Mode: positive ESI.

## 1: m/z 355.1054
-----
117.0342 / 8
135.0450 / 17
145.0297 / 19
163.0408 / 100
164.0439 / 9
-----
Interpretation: Tentative composition C16H19O9+. This scan alone may not settle the call. Some main peaks are unassigned, so the spectrum may be mixed. Elutes at 4.3 min.

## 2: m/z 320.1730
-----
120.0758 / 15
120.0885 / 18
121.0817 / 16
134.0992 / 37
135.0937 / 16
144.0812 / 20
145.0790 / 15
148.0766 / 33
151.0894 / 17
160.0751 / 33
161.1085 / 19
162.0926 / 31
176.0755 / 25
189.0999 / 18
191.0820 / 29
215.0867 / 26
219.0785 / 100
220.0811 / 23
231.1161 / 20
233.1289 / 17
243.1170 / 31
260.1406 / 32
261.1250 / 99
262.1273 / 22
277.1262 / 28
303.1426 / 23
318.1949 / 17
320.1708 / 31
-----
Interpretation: Likely formula C15H21N5O3 ([M+H]+, ion C15H22N5O3+). Elutes at 4.3 min.
Assigned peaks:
  320.1708 C15H22N5O3+ precursor
  303.1426 C15H19N4O3+ (NH3 lost)
  261.1250 C14H17N2O3+ (CH5N3 lost)
  260.1406 C14H18N3O2+ (CH4N2O lost)
  233.1289 C13H17N2O2+ (C2H5N3O lost)
  219.0785 C14H9N3+•
  191.0820 C10H11N2O2+ (C5H11N3O lost)
  189.0999 C9H11N5+•
  160.0751 C10H10NO+ (C5H12N4O2 lost)
  148.0766 C9H10NO+ (C6H12N4O2 lost)
  144.0812 C10H10N+ (C5H12N4O3 lost)
  120.0758 C3H10N3O2+
Ranked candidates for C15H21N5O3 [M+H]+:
  N=C(N)NCCCC1NC(=O)C(Cc2ccc(O)cc2)NC1=O: 37%
  not listed: 63%

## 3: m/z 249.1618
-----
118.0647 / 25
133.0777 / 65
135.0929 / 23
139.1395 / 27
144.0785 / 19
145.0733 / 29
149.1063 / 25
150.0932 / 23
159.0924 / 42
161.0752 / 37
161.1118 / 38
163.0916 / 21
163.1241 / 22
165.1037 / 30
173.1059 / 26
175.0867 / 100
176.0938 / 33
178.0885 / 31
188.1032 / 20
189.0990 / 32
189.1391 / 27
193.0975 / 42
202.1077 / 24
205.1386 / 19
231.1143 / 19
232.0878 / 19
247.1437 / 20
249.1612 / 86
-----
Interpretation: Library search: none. No confident formula. Elutes at 4.4 min.

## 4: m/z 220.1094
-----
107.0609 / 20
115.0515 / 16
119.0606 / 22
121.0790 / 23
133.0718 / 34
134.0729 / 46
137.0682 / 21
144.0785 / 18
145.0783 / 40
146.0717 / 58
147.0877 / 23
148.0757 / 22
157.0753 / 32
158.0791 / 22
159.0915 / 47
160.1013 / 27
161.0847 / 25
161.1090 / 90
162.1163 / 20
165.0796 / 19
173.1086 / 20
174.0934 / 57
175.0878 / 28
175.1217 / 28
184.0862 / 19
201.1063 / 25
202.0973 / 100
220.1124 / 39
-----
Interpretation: Tentative composition C11H14N3O2+. This scan alone may not settle the call. Elutes at 4.1 min.

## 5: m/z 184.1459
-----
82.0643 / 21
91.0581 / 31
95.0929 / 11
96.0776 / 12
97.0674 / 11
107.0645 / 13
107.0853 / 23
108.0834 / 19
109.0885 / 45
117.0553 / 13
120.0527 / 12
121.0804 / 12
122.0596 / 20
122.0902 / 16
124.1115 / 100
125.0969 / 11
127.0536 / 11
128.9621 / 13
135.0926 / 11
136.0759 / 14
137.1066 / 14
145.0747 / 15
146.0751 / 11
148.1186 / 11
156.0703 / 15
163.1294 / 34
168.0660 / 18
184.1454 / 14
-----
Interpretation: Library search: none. No confident formula. Small ions: 125.0969 C8H13O+, 107.0853 C8H11+. Elutes at 4.3 min.

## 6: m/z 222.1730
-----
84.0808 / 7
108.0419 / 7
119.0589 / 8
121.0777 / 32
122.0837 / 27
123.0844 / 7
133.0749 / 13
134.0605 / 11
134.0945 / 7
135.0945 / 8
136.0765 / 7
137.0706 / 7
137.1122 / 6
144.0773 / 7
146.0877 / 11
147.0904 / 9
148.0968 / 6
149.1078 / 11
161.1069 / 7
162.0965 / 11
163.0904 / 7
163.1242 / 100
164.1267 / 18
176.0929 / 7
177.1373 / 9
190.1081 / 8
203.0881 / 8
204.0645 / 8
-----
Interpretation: Tentative composition C11H20N5+. This scan alone may not settle the call. Elutes at 4.2 min.

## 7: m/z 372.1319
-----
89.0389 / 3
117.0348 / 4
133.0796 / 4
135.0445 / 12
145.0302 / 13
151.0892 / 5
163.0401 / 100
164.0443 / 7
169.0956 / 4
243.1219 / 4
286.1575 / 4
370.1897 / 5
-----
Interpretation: Likely formula C16H18O9 ([M+NH4]+, ion C16H22NO9+). Class: Cinnamic acids and derivatives. This scan alone may not settle the call. Elutes at 4.4 min.
Assigned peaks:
  163.0401 C9H7O3+
  135.0445 C8H7O2+

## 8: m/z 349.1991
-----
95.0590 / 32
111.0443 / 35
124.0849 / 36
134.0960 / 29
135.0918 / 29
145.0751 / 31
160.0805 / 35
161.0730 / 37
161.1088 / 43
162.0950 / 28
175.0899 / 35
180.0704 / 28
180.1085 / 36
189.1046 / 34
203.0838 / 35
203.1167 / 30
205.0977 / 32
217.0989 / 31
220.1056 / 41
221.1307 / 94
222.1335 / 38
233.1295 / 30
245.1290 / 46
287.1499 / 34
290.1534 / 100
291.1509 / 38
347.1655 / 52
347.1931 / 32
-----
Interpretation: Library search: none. No confident formula. Small ions: 134.0960 C9H12N+. Elutes at 4.2 min.

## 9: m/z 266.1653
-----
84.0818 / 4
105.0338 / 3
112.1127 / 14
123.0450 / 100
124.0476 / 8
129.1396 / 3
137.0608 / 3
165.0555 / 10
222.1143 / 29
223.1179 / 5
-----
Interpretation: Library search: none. No confident formula. Small ions: 112.1127 C7H14N+. Elutes at 4.1 min.

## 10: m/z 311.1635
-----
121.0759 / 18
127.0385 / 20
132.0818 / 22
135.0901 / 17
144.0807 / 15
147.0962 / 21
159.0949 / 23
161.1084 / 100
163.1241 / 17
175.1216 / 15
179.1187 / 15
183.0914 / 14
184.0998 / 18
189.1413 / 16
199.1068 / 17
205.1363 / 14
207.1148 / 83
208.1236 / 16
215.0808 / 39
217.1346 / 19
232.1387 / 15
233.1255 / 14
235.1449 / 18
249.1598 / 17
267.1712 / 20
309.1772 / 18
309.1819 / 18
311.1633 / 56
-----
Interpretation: Tentative composition C20H23O3+. This scan alone may not settle the call. Some main peaks are unassigned, so the spectrum may be mixed. Elutes at 4.2 min.

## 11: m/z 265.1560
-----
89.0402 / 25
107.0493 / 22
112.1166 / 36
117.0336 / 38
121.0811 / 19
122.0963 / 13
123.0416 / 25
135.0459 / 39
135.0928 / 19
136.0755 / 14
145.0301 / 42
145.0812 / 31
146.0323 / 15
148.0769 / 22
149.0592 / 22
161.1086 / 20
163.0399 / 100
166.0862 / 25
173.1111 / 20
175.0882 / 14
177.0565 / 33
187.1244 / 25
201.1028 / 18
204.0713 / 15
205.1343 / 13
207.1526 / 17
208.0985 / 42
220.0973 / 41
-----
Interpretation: Tentative composition C14H21N2O3+. This scan alone may not settle the call. Elutes at 4.3 min.

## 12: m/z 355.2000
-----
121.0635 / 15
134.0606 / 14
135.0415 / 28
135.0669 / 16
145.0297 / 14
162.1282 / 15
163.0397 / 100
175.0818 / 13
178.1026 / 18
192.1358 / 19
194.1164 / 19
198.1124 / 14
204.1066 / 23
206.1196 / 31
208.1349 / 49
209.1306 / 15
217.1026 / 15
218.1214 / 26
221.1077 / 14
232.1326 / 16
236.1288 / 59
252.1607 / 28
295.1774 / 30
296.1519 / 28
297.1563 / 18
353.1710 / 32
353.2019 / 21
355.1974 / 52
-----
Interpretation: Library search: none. No confident formula. Neutral losses: C2H4O2 to 295.1774. Small ions: 162.1282 C11H16N+. Elutes at 4.3 min.

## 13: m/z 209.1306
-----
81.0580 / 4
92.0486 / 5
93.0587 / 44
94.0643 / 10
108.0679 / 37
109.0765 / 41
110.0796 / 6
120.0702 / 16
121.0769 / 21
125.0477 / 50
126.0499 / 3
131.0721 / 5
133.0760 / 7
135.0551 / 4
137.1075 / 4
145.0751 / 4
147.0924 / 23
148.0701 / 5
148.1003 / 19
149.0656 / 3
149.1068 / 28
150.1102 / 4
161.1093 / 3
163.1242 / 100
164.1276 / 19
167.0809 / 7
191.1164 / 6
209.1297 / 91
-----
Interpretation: Ion formula C11H17N2O2+; adduct and structure open. Class: Carboxylic acids and derivatives. Elutes at 4.2 min.
Assigned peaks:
  209.1297 C11H17N2O2+ precursor
  191.1164 C11H15N2O+ (H2O lost)
  167.0809 C8H11N2O2+ (C3H6 lost)
  149.1068 C9H13N2+ (C2H4O2 lost)
  148.1003 C9H12N2+•
  147.0924 C9H11N2+ (C2H6O2 lost)
  133.0760 C8H9N2+ (C3H8O2 lost)
  125.0477 C6H7NO2+•
  121.0769 C7H9N2+ (C4H8O2 lost)
  109.0765 C6H9N2+ (C5H8O2 lost)
  108.0679 C6H8N2+•
  92.0486 C6H6N+ (C5H11NO2 lost)

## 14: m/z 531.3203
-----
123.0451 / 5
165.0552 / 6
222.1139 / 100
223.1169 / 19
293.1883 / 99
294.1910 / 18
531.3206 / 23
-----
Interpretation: Likely Kukoamine A, O=C(CCc1ccc(O)c(O)c1)NCCCNCCCCNCCCNC(=O)CCc1ccc(O)c(O)c1 (C28H42N4O6, [M+H]+). Class: Phenols. Elutes at 4.1 min.
Assigned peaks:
  531.3206 C28H43N4O6+ precursor
  222.1139 C12H16NO3+ (*CCCNC(=O)CCc1ccc(O)c(O)c1)
  165.0552 C9H9O3+ (*C(=O)CCc1ccc(O)c(O)c1)
  123.0451 C7H7O2+ (*Cc1ccc(O)c(O)c1)
Ranked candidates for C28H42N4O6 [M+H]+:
  Kukoamine A, O=C(CCc1ccc(O)c(O)c1)NCCCNCCCCNCCCNC(=O)CCc1ccc(O)c(O)c1: 80%
  Kukoamine B, NCCCN(CCCCNCCCNC(=O)CCc1ccc(O)c(O)c1)C(=O)CCc1ccc(O)c(O)c1: 14%
  not listed: 6%

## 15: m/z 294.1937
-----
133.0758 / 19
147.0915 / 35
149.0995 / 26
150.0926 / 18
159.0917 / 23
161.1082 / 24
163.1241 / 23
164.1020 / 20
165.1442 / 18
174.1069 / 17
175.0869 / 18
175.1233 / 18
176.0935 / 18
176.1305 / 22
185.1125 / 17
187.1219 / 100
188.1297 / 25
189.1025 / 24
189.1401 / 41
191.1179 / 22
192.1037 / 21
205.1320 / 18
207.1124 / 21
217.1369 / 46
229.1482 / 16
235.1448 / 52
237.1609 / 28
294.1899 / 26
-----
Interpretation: Likely formula C14H23N5O2 ([M+H]+, ion C14H24N5O2+). This scan alone may not settle the call. Elutes at 4.1 min.
Assigned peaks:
  294.1899 C14H24N5O2+ precursor
  237.1609 C13H21N2O2+ (CH3N3 lost)
  235.1448 C13H19N2O2+ (CH5N3 lost)
  207.1124 C11H15N2O2+ (C3H9N3 lost)
  191.1179 C11H15N2O+ (C3H9N3O lost)
  189.1025 C11H13N2O+ (C3H11N3O lost)
  188.1297 C12H16N2+•
  187.1219 C12H15N2+ (C2H9N3O2 lost)
  176.1305 C11H16N2+•
  176.0935 C8H10N5+ (C6H14O2 lost)
  175.1233 C11H15N2+ (C3H9N3O2 lost)
  175.0869 C10H11N2O+ (C4H13N3O lost)
  163.1241 C10H15N2+ (C4H9N3O2 lost)
  161.1082 C10H13N2+ (C4H11N3O2 lost)
  159.0917 C10H11N2+ (C4H13N3O2 lost)
  147.0915 C9H11N2+ (C5H13N3O2 lost)
  133.0758 C8H9N2+ (C6H15N3O2 lost)

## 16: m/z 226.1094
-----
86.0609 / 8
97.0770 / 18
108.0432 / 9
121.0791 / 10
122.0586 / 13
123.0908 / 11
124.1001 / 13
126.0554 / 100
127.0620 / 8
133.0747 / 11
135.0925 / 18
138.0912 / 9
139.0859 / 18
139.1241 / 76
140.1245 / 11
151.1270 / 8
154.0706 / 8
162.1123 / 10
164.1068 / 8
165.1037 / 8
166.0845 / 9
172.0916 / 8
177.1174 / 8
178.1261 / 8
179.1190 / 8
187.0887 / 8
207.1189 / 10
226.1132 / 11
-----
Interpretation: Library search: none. No confident formula. Small ions: 86.0609 C4H8NO+. Elutes at 4.2 min.

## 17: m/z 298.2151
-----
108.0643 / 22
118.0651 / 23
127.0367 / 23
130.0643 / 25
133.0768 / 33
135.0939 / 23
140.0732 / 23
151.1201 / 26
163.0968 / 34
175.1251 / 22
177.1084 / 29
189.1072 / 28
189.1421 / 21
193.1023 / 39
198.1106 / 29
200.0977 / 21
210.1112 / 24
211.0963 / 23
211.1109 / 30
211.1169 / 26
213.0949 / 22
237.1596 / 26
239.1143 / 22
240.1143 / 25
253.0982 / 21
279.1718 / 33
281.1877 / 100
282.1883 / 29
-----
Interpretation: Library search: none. No confident formula. Neutral losses: NH3 to 281.1877. Small ions: 118.0651 C8H8N+, 108.0643 C3H10NO3+. Elutes at 4.3 min.

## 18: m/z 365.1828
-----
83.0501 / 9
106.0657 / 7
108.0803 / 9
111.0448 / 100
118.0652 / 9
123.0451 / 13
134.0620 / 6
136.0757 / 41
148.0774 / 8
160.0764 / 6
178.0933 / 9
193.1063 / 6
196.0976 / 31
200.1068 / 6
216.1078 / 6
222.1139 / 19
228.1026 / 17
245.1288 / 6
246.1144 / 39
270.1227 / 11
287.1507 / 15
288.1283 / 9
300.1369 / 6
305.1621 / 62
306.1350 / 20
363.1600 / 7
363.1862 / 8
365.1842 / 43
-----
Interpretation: Tentative composition C17H25N4O5+. Elutes at 4.1 min.
Assigned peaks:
  365.1842 C17H25N4O5+ precursor
  306.1350 C16H20NO5+ (CH5N3 lost)
  287.1507 C15H19N4O2+ (C2H6O3 lost)
  270.1227 C15H16N3O2+ (C2H9NO3 lost)
  245.1288 C14H17N2O2+ (C3H8N2O3 lost)
  228.1026 C14H14NO2+ (C3H11N3O3 lost)
  222.1139 C12H16NO3+ (C5H9N3O2 lost)
  200.1068 C13H14NO+ (C4H11N3O4 lost)
  196.0976 C10H14NO3+ (C7H11N3O2 lost)
  193.1063 C8H17O5+ (C9H8N4 lost)
  160.0764 C10H10NO+
  136.0757 C8H10NO+
  123.0451 C7H7O2+
  118.0652 C8H8N+
  111.0448 C6H7O2+
  108.0803 C7H10N+
  106.0657 C7H8N+
  83.0501 C5H7O+

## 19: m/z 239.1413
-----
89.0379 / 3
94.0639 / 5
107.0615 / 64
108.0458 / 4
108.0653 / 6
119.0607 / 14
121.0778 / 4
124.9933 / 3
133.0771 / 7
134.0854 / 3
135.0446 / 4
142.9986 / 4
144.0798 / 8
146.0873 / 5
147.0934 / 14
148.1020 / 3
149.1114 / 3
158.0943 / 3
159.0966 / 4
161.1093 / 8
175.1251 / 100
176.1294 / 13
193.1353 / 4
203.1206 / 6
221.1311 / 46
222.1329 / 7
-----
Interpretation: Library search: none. Formula candidates: C10H24O4P+, score 0.69. If right, neutral C10H23O4P, [M+H]+. Neutral losses: H2O to 221.1311, CH2O2 + H2O to 175.1251. Elutes at 4.4 min.

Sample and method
Organism or sample type: Solanum tuberosum
MS platform: maXis Impact
Flesh color: Purple
Treatment: Chips
Method: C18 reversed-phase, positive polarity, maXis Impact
Strain: All Blue
Material: potato tuber
Title: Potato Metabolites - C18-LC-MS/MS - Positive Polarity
